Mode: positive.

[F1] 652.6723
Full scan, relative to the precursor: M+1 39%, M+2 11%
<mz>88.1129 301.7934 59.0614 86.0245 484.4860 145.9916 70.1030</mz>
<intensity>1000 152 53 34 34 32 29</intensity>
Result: Fragments with one fitting formula: 88.1129 C5H14N+. Ranked ion formulas (unconfirmed): C41H86N3O2+ 0.30. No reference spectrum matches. Eluted at 10.3 min. Collision energy 40.

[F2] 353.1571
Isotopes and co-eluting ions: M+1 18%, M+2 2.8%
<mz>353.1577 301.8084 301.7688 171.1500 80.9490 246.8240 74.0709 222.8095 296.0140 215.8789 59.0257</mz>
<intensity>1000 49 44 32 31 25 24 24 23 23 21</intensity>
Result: Composition C16H26NaO7+; not identified further. This ion alone may not settle the call. Eluted at 10.3 min. Collision energy 40.

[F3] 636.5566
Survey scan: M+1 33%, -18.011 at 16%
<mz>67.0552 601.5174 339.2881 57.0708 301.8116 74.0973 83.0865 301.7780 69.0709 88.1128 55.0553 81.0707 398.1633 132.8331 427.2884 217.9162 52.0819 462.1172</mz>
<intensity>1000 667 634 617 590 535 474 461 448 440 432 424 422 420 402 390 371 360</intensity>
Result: Best ion formula, uncertain: C39H74NO5+. Eluted at 10.2 min. Collision energy 40.

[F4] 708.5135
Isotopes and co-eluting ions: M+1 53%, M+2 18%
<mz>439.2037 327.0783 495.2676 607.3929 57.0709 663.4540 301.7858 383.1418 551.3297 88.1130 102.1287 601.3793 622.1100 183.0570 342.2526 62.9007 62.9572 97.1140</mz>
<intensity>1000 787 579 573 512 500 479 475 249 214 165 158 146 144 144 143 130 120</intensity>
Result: Fragments with one fitting formula: 102.1287 C6H16N+, 88.1130 C5H14N+. Formula: undetermined. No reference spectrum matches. Eluted at 9.9 min. Collision energy 40.

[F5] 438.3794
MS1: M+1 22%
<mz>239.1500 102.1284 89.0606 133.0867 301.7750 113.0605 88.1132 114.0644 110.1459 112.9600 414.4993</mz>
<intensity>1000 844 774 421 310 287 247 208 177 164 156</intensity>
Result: Peaks explained: 239.1500 C10H23O6+, 113.0605 C6H9O2+. Best ion formula, uncertain: C23H52NO6+. Likely class: Organooxygen compounds. (p = 0.75). Eluted at 9.9 min. Collision energy 40.

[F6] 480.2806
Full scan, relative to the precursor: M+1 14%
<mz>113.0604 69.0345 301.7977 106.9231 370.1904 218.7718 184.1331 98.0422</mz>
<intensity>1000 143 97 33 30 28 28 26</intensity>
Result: Tentatively C=C(C)C(=O)OCCOCCOCCOCCOCCOCCOCCOC(=O)C(=C)C (C22H38O10, [M+NH4]+). Likely class: Carboxylic acids and derivatives. (p = 0.54). Eluted at 10.4 min. Collision energy 40.
Chance of each structure for C22H38O10 [M+NH4]+: C=C(C)C(=O)OCCOCCOCCOCCOCCOCCOCCOC(=O)C(=C)C: 0.54; other: 0.46

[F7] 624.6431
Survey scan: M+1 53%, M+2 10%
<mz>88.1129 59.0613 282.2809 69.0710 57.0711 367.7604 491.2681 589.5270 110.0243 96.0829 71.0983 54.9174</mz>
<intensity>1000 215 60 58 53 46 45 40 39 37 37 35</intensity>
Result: Fragments with one fitting formula: 88.1129 C5H14N+. Ranked ion formulas (unconfirmed): C44H82N+ 0.12. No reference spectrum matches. Eluted at 10.1 min. Collision energy 40.

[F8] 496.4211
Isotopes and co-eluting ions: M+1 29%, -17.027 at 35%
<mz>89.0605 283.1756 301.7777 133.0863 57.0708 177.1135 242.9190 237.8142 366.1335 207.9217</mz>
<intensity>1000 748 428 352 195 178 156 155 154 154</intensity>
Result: Ion C26H58NO7+, likely [M+NH4]+ of C26H54O7; structure open. Eluted at 10.0 min. Collision energy 40.

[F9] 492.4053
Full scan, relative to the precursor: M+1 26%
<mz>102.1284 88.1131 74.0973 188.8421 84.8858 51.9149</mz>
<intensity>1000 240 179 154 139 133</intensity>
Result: Best ion formula, uncertain: C30H54NO4+. (p = 0.80). Eluted at 9.9 min. Collision energy 40.

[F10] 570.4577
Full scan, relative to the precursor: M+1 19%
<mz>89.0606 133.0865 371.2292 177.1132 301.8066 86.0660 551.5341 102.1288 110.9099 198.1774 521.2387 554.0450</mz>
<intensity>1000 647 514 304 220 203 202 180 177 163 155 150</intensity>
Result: Assigned ions: 371.2292 C16H35O9+, 133.0865 C6H13O3+, 89.0606 C4H9O2+. Ion C29H64NO9+, likely [M+NH4]+ of C29H60O9; structure open. Likely class: Organooxygen compounds. (p = 0.89). Eluted at 10.2 min. Collision energy 40.
Chance of each structure for C29H60O9 [M+NH4]+: CCCCCCCCCCCC(C)OCCOCCOCCOCCOCCOCCOCCOCCO: 0.26; CCCCCCCCCCCCCOCCOCCOCCOCCOCCOCCOCCOCCO: 0.14; CCCCCCCCCCC(CC)OCCOCCOCCOCCOCCOCCOCCOCCO (in silico): 0.04; CCCCCCC(CCCCCC)OCCOCCOCCOCCOCCOCCOCCOCCO (in silico): 0.03; other: 0.53

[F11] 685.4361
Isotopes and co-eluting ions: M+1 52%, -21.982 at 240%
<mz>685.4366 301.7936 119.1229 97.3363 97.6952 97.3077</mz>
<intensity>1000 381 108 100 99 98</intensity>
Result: Composition C42H63NaO4P+; not identified further. This ion alone may not settle the call. Eluted at 10.0 min. Collision energy 40.

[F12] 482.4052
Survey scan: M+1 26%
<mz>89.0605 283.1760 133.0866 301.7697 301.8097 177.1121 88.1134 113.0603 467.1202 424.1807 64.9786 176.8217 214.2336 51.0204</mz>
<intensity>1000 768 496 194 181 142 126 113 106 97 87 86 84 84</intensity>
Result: Ion C25H56NO7+, likely [M+NH4]+ of C25H52O7; structure open. Likely class: Organooxygen compounds. (p = 0.90). Eluted at 10.4 min. Collision energy 40.
Chance of each structure for C25H52O7 [M+NH4]+: CCCCCCCCCCCCCOCCOCCOCCOCCOCCOCCO: 0.28; CCCCCCCCCCCC(C)OCCOCCOCCOCCOCCOCCO (in silico): 0.06; other: 0.66

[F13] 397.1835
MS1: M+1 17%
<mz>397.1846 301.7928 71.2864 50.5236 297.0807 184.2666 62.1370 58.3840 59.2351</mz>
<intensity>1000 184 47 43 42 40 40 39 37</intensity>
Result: Composition C18H30NaO8+; not identified further. This ion alone may not settle the call. Eluted at 10.3 min. Collision energy 40.

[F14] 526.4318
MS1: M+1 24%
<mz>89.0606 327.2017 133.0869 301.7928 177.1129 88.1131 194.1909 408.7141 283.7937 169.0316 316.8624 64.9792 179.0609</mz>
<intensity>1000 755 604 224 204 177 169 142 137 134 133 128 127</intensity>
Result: Ion C27H60NO8+, likely [M+NH4]+ of C27H56O8; structure open. Likely class: Organooxygen compounds. This scan alone may not settle the call. (p = 0.92). Eluted at 10.1 min. Collision energy 40.
Chance of each structure for C27H56O8 [M+NH4]+: CCCCCCCCCCCCCOCCOCCOCCOCCOCCOCCOCCO: 0.17; CCCCCCCCCCCC(C)OCCOCCOCCOCCOCCOCCOCCO (in silico): 0.09; other: 0.74

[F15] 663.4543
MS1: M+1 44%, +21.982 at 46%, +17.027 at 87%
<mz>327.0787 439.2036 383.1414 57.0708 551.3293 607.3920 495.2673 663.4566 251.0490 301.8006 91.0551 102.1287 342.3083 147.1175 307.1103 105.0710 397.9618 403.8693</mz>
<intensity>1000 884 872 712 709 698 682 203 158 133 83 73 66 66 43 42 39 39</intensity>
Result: Fragments with one fitting formula: 147.1175 C11H15+, 102.1287 C6H16N+, 91.0551 C7H7+. Formula: undetermined. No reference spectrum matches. Eluted at 10.1 min. Collision energy 40.

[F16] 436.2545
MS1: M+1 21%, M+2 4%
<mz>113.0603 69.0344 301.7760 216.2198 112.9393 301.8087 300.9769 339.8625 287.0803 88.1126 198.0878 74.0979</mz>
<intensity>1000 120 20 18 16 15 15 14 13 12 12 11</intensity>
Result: Tentatively C=C(C)C(=O)OCCOCCOCCOCCOCCOCCOC(=O)C(=C)C (C20H34O9, [M+NH4]+). Likely class: Carboxylic acids and derivatives. (p = 0.68). Eluted at 10.2 min. Collision energy 40.
Chance of each structure for C20H34O9 [M+NH4]+: C=C(C)C(=O)OCCOCCOCCOCCOCCOCCOC(=O)C(=C)C: 0.68; other: 0.32

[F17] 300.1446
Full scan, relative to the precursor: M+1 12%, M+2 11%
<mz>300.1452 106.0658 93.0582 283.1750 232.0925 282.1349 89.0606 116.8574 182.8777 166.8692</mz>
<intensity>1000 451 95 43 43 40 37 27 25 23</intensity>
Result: Fragments with one fitting formula: 106.0658 C7H8N+, 89.0606 C4H9O2+. Ranked ion formulas (unconfirmed): C14H22NO6+ 0.89. Top candidate: [M+H]+ of C14H21NO6. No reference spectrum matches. Eluted at 10.2 min. Collision energy 40.

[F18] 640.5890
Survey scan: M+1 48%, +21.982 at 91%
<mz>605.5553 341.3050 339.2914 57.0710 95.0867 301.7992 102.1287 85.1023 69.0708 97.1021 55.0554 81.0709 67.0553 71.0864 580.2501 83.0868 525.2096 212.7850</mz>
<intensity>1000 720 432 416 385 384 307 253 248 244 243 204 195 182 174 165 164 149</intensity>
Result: Mass differences fit H2O + NH3 to 605.5553. Best ion formula, uncertain: C39H78NO5+. (p = 0.67). Eluted at 10.0 min. Collision energy 40.

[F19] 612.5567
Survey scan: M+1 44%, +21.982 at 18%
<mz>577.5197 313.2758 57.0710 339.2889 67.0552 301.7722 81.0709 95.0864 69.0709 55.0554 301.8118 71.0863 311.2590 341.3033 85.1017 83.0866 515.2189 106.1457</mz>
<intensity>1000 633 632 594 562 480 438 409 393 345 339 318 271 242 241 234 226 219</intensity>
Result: Composition C37H74NO5+; not identified further. Likely class: Glycerolipids. (p = 1.00). Eluted at 10.4 min. Collision energy 40.

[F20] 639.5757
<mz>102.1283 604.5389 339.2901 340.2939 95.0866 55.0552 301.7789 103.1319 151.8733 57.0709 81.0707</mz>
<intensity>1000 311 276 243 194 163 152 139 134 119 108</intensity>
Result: Composition C39H76NO5+; not identified further. Likely class: Glycerolipids. What was isolated is the M+1 isotope of that ion. (p = 0.98). Eluted at 10.3 min. Collision energy 40.

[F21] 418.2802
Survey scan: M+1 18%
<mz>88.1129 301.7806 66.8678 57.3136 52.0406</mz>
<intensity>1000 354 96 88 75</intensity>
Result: Best ion formula, uncertain: C21H40NO7+. (p = 0.51). Eluted at 10.2 min. Collision energy 40.

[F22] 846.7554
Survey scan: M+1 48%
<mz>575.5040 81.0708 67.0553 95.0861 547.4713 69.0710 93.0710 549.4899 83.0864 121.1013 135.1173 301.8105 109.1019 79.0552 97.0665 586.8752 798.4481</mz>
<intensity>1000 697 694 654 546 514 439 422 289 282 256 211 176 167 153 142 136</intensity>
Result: Fragments: 95.0861 C7H11+, 81.0708 C6H9+, 67.0553 C5H7+. Composition C53H100NO6+; not identified further. Likely class: Glycerolipids. (p = 0.99). Eluted at 10.2 min. Collision energy 40.

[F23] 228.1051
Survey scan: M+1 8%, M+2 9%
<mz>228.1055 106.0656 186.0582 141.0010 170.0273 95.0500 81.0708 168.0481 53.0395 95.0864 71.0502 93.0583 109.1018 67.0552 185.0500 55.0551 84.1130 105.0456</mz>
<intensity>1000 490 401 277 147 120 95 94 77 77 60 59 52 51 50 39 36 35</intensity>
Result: Reads as metal adduct ion. (p = 0.63). Eluted at 10.4 min. Collision energy 40.

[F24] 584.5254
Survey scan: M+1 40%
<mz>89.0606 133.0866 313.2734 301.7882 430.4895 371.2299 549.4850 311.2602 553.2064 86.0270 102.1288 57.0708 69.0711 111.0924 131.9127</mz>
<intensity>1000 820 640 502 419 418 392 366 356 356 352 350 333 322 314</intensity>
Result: Best ion formula, uncertain: C35H70NO5+. Eluted at 10.3 min. Collision energy 40.

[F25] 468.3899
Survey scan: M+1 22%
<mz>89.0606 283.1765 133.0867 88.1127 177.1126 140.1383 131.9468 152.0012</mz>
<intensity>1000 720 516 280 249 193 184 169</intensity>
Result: Best ion formula, uncertain: C24H54NO7+. Likely class: Organooxygen compounds. (p = 0.77). Eluted at 10.4 min. Collision energy 40.

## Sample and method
Mass spectrometer: Thermo Q Exactive HF hybrid Orbitrap
Run type: blank
Dataset: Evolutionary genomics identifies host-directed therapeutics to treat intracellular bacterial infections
